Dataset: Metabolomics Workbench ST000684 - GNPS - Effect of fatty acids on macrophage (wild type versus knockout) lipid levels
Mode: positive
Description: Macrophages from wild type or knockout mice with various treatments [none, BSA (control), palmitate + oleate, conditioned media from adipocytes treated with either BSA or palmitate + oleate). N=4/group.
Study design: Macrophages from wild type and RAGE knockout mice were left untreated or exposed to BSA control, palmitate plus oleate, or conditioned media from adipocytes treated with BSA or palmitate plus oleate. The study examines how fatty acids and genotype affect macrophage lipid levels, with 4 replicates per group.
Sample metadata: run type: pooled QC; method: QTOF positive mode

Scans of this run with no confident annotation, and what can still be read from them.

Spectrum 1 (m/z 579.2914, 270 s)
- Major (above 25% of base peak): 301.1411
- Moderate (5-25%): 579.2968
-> Best ion formula, uncertain: C32H44NaO8+. A better scan would help confirm this. Estimated probability 0.88.

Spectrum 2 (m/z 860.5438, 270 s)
- Major (above 25% of base peak): 359.2589 361.2756 385.2730 387.2887 860.5489
- Moderate (5-25%): 825.4963 842.5690 843.4882 843.5140
- Minor (below 5%): 119.0907 129.0507 133.0975 145.1009 171.1159 184.0747 225.1667 414.2700 617.1791 671.5016 675.5373 677.4709 677.5130 745.5431 773.5625 801.4467 801.4843 802.6033 807.4861 807.5117 825.5313 825.5439 842.5005 843.5563
-> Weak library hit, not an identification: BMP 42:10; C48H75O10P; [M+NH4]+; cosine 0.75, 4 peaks. Mass differences fit NH3 to 843.5140.

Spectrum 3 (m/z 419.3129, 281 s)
- Major (above 25% of base peak): 149.0223 [C8H5O3+] 419.3151 [C26H43O4+ precursor]
- Moderate (5-25%): 57.0735 71.0868 85.1026 127.1480 [C9H19+] 167.0322 275.1665 293.1747 [C17H25O4+]
- Minor (below 5%): 121.0309 222.9129 227.1940 251.0664 384.3197 402.3306
-> Best ion formula, uncertain: C26H43O4+. This spectrum alone may not be enough to confirm it. Estimated probability 0.60.

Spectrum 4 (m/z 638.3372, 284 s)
- Major (above 25% of base peak): 509.1831 [C25H35O7P2+] 565.2454 [C29H43O7P2+ (C4H11N lost)] 621.3080 [C33H51O7P2+ (NH3 lost)]
- Moderate (5-25%): 215.1429 [C15H19O+] 223.0510 [C11H12O3P+] 271.2051 [C19H27O+] 279.1138 [C15H20O3P+] 335.1763 453.1211 [C21H27O7P2+] 622.7490 622.9453 638.3348 [C33H54NO7P2+ precursor]
- Minor (below 5%): 159.0804 193.0413 205.0413 213.1635 241.0626 241.1955 243.1746 297.1254 377.0915 397.0598 [C17H19O7P2+] 433.1542 619.3308 622.3526 623.1334 623.3181 623.5286
-> Best ion formula, uncertain: C33H54NO7P2+. Estimated probability 0.59.
Ranked candidates for C33H50O7P2 [M+NH4]+: 0.39 CC(C)(C)c1ccc(OP2OCC3(CO2)COP(=O)(Oc2ccc(C(C)(C)C)cc2C(C)(C)C)OC3)c(C(C)(C)C)c1; 0.61 something else

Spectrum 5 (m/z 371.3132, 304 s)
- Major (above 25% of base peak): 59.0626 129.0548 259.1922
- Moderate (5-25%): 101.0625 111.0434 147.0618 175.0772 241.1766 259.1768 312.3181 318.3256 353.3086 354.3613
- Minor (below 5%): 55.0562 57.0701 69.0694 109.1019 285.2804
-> Best ion formula, uncertain: C22H43O4+. A better scan would help confirm this.

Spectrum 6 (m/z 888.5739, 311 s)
- Major (above 25% of base peak): 385.2731 [C25H37O3+] 387.2885 [C25H39O3+] 389.3042 [C25H41O3+] 871.5428 [C50H80O10P+ (NH3 lost)] 888.5714 [C50H83NO10P+ precursor]
- Moderate (5-25%): 853.5339 [C50H78O9P+ (H2O + NH3 lost)]
- Minor (below 5%): 611.5052 699.5343 835.5190
-> Best ion formula, uncertain: C50H83NO10P+.

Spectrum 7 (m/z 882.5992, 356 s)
- Major (above 25% of base peak): 605.5439 882.6005 [C52H85NO8P+ precursor]
- Moderate (5-25%): 184.0733 [C5H15NO4P+] 603.5386 604.5373 [C35H75NO4P+] 865.5740 [C52H82O8P+ (NH3 lost)]
- Minor (below 5%): 782.5782 795.5546 795.5804 829.6633 864.5654 864.6498 864.6771
-> Best ion formula, uncertain: C52H85NO8P+. A better scan would help confirm this. Estimated probability 0.69.

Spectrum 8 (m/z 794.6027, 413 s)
- Major (above 25% of base peak): 653.5491
- Moderate (5-25%): 184.0731 [C5H15NO4P+]
- Minor (below 5%): 652.5389 654.5563
-> Likely the lipid PC O-38:5 (C46H84NO7P, [M+H]+). A better scan would help confirm this. Estimated probability 0.71.
